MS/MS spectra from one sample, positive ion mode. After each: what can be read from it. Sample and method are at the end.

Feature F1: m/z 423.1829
72.0810 9
86.0964 13
116.0706 31
126.0552 8
138.0549 13
164.0227 12
215.1383 15
218.0701 15
233.0693 11
247.0494 8
258.0641 38
261.1305 205 C10H22NaO6+ (loss of C6H10O5)
262.1332 10
276.0749 113
423.1836 999 C16H32NaO11+ (precursor)
Assignment: C16H32NaO11+; most likely C16H32O11 as [M+Na]+. No structure assigned. Class: Organooxygen compounds. This ion alone may not settle the call. Confidence 0.89. Retention time: 0.5 min.

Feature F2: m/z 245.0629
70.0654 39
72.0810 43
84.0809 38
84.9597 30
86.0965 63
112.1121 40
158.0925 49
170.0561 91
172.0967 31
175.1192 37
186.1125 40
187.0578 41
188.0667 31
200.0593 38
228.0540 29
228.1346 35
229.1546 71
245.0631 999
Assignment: Best ion formula, uncertain: C9H10N4NaO3+. This ion alone may not settle the call. Retention time: 0.5 min.

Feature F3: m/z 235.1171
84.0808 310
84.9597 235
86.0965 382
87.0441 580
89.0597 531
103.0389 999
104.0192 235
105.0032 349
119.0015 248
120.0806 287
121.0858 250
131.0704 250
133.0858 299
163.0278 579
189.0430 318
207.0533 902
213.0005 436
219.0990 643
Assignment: Losses from the precursor: C6H10O4 to 89.0597. Small ions: 131.0704 C6H11O3+, 120.0806 C8H10N+, 103.0389 C4H7O3+, 89.0597 C4H9O2+, 87.0441 C4H7O2+, 86.0965 C5H12N+, 84.0808 C5H10N+. Retention time: 0.5 min.

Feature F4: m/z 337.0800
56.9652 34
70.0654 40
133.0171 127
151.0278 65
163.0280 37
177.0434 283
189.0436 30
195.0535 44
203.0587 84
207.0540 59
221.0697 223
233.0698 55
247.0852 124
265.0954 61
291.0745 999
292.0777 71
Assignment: Reads as metal adduct ion. Confidence 0.57. Retention time: 0.5 min.

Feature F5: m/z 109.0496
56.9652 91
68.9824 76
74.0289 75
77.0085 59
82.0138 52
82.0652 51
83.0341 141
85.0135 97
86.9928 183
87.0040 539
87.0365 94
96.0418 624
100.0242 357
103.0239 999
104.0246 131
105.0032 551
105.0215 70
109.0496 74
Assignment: Probably not a sample metabolite as such: magnesium adduct ion, MgC5H9O+. Confidence 0.75. Retention time: 0.5 min.

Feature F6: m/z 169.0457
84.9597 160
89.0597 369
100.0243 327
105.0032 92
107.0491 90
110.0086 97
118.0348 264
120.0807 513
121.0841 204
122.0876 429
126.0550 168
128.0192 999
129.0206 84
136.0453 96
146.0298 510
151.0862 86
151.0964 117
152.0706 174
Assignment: Probably not a sample metabolite as such: magnesium adduct ion, MgC5H9N2O3+. This scan alone may not settle the call. Confidence 0.91. Retention time: 0.4 min.

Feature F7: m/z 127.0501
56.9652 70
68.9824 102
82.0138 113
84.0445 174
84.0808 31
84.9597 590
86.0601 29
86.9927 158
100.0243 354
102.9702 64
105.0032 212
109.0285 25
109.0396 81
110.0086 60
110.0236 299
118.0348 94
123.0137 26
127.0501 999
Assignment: Likely Thymine, Cc1cnc(O)nc1O (C5H6N2O2, [M+H]+). Retention time: 0.4 min.

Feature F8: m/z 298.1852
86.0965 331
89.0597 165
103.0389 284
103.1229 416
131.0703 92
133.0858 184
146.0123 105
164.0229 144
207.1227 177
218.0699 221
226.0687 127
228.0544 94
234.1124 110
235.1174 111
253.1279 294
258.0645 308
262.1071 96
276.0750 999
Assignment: The ion is C12H28NO7+. This scan alone may not settle the call. Much of the strong signal is not assigned to this ion. Retention time: 0.5 min.

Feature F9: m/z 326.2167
86.0965 695 C5H12N+
89.0597 681 C4H9O2+
107.0702 63 C4H11O3+
132.1018 736 C6H14NO2+ (loss of C8H18O5)
133.0858 370
151.0964 56 C6H15O4+ (loss of C8H17NO3)
177.1121 78 C8H17O4+ (loss of C6H15NO3)
195.1226 999 C8H19O5+ (loss of C6H13NO2)
196.1260 44
Assignment: Best ion formula, uncertain: C14H32NO7+. This ion alone may not settle the call. Confidence 0.88. Retention time: 0.4 min.

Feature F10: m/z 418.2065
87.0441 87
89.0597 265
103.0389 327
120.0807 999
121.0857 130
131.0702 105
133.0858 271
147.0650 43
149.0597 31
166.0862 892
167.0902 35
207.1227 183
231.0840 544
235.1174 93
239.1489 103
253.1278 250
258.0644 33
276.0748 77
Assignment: Small ions: 131.0702 C6H11O3+, 120.0807 C8H10N+, 103.0389 C4H7O3+, 89.0597 C4H9O2+, 87.0441 C4H7O2+. Retention time: 0.5 min.

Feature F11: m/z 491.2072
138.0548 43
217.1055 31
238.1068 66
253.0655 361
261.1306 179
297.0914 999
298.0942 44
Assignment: Best ion formula, uncertain: C20H36NaO12+. This ion alone may not settle the call. Much of the strong signal is not assigned to this ion. Retention time: 0.6 min.

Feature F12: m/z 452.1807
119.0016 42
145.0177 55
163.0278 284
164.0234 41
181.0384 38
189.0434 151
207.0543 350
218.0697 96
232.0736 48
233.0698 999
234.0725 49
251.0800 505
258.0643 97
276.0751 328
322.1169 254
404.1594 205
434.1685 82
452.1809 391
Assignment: Tentative formulas, best first: C20H32NNaO7P+ (98% of fragment height). Retention time: 0.5 min.

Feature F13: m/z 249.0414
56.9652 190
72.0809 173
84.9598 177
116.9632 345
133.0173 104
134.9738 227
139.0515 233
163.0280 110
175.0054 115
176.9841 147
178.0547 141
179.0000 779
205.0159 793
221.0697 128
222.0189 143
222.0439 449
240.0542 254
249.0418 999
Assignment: Unknown. Retention time: 0.5 min.

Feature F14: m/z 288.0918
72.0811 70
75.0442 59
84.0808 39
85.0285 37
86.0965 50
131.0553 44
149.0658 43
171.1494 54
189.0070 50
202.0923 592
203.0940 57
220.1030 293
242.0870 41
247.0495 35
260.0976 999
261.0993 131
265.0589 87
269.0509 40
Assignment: Losses from the precursor: CO to 260.0976, C3H2O3 to 202.0923. Small ions: 86.0965 C5H12N+, 75.0442 C3H7O2+, 72.0811 C4H10N+. Retention time: 0.5 min.

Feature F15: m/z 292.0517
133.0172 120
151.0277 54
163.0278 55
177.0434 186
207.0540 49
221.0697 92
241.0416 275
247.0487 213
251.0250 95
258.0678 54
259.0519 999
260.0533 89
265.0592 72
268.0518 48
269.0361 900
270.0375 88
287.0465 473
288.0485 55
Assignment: Reads as metal adduct ion. Confidence 0.60. Retention time: 0.4 min.

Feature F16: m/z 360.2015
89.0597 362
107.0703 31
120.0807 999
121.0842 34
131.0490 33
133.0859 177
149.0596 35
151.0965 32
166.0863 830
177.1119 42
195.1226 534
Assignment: Tentative formulas, best first: C17H30NO7+ (86% of fragment height). If C17H30NO7+: fragment formulas: 195.1226 C8H19O5+, 177.1119 C8H17O4+, 166.0863 C9H12NO2+, 89.0597 C4H9O2+. Retention time: 0.5 min.

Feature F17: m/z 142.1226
56.9652 36
72.9373 59
84.0808 999 C5H10N+ (loss of C3H6O)
85.0841 31
90.9476 33
100.0243 117
105.0032 41
113.9636 135
118.0348 40
119.0186 54
128.0191 69
131.9742 52
142.1226 140 C8H16NO+ (precursor)
Assignment: Best ion formula, uncertain: C8H16NO+. Confidence 0.83. Retention time: 0.4 min.

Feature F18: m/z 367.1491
86.0965 124 C5H12N+
126.0546 70 C6H8NO2+
130.0653 63 C9H8N+
138.0548 174 C7H8NO2+
144.0807 159 C10H10N+
156.0812 128 C11H10N+
156.1383 139 C9H18NO+
170.0596 78 C11H8NO+ (loss of C6H15NO6)
173.1648 999
184.0761 85 C12H10NO+ (loss of C5H13NO6)
188.0708 136 C11H10NO2+ (loss of C6H13NO5)
202.0865 106 C12H12NO2+ (loss of C5H11NO5)
219.0547 83
229.0969 200 C13H13N2O2+ (loss of C4H10O5)
230.0809 318 C13H12NO3+ (loss of C4H11NO4)
247.1077 194 C13H15N2O3+ (loss of C4H8O4)
332.1118 80 C17H18NO6+ (loss of H2O + NH3)
367.1496 76 C17H23N2O7+ (precursor)
Assignment: C17H23N2O7+; most likely C17H22N2O7 as [M+H]+. No structure assigned. Confidence 0.78. Retention time: 0.5 min.

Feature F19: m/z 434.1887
70.0654 77 C4H8N+
72.0810 197 C4H10N+
84.0808 42 C5H10N+
86.0965 58 C5H12N+
103.1228 46 C5H15N2+
127.0865 143 C6H11N2O+
169.0972 405 C8H13N2O2+
183.1126 41 C9H15N2O2+
201.0692 237
217.1064 41
235.0567 46
240.1705 45 C12H22N3O2+ (loss of C5H10N2O2S2)
257.1968 48 C12H25N4O2+ (loss of C5H7NO2S2)
272.1423 47 C12H22N3O2S+ (loss of C5H10N2O2S)
306.1294 54 C12H24N3O2S2+ (loss of C5H8N2O2)
323.1570 117 C12H27N4O2S2+ (loss of C5H5NO2)
416.1772 74 C17H30N5O3S2+ (loss of H2O)
434.1888 999 C17H32N5O4S2+ (precursor)
Assignment: C17H32N5O4S2+; most likely C17H31N5O4S2 as [M+H]+. No structure assigned. Class: Carboxylic acids and derivatives. Confidence 0.86. Retention time: 0.5 min.

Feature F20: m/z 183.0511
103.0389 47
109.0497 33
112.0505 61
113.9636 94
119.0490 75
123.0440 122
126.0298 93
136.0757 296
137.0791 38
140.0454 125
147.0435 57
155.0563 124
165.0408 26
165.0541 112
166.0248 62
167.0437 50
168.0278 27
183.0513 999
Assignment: C6H7N4O3+; most likely C6H6N4O3 as [M+H]+. No structure assigned. Retention time: 0.4 min.

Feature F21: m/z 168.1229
56.9652 37
84.9597 259
89.0597 999 C4H9O2+ (loss of C2H9NO2)
96.0417 52
100.0241 208
102.9701 53
104.0305 332
107.0491 45
107.0701 53 C4H11O3+ (loss of C2H7NO)
113.0358 253
118.0347 96
126.0548 64
128.0191 198
133.0858 91
145.0345 49
146.0297 84
151.0964 331 C6H15O4+ (loss of NH3)
156.0453 39
Assignment: [M+NH4]+ of C6H14O4; best candidate, uncertain: Triethylene glycol, OCCOCCOCCO. Class: Organooxygen compounds. Confidence 0.69. Retention time: 0.4 min.
Possible structures for C6H14O4 [M+NH4]+ (probability): Triethylene glycol, OCCOCCOCCO 69%; 1-[1-(1-hydroxyethoxy)ethoxy]ethanol, CC(O)OC(C)OC(C)O 4%; none of these 27%

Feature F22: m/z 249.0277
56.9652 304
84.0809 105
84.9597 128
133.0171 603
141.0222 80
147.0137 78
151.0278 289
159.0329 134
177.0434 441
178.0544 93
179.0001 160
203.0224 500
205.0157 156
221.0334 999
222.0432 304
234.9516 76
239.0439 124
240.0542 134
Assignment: Probably not a sample metabolite as such: calcium adduct ion, CaC7H13O7+. Confidence 0.90. Retention time: 0.4 min.

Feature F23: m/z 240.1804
58.0655 36
84.9598 164
86.0964 69
89.0597 794 C4H9O2+ (loss of C6H17NO3)
90.0550 50
107.0702 72 C4H11O3+ (loss of C6H15NO2)
128.0455 36
133.0859 419
150.0552 51
151.0965 74 C6H15O4+ (loss of C4H11NO)
177.1122 77 C8H17O4+ (loss of C2H9NO)
194.0811 119
195.1227 999 C8H19O5+ (loss of C2H7N)
196.1252 36
200.0765 73
216.9509 101
218.0873 109
234.9610 104
Assignment: [M+NH4]+ of C10H22O5; best candidate, uncertain: 3,6,9,12-Tetraoxatetradecan-1-ol, CCOCCOCCOCCOCCO. Class: Organooxygen compounds. Confidence 0.70. Retention time: 0.4 min.
Possible structures for C10H22O5 [M+NH4]+ (probability): 3,6,9,12-Tetraoxatetradecan-1-ol, CCOCCOCCOCCOCCO 70%; none of these 30%

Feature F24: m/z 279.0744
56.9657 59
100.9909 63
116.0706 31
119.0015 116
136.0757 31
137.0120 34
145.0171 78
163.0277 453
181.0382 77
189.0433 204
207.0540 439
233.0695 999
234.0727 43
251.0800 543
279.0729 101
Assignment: Reads as metal adduct ion. Confidence 0.60. Retention time: 0.4 min.

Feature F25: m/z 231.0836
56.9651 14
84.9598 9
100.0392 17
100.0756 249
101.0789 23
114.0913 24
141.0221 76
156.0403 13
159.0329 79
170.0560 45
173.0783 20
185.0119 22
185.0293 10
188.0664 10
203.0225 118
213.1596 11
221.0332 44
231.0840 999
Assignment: Best ion formula, uncertain: C8H16NaO6+. This ion alone may not settle the call. Retention time: 0.4 min.

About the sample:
Organism or sample type: Homo sapiens
MS platform: Q Exactive
Study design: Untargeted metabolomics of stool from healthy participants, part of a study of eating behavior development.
Clinical group: healthy
Method: C18 RP-UHPLC, Q Exactive, positive mode
Material: stool
Extract: ethanol-water (9:1)
Title: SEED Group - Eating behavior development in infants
Tags: Metabolomics
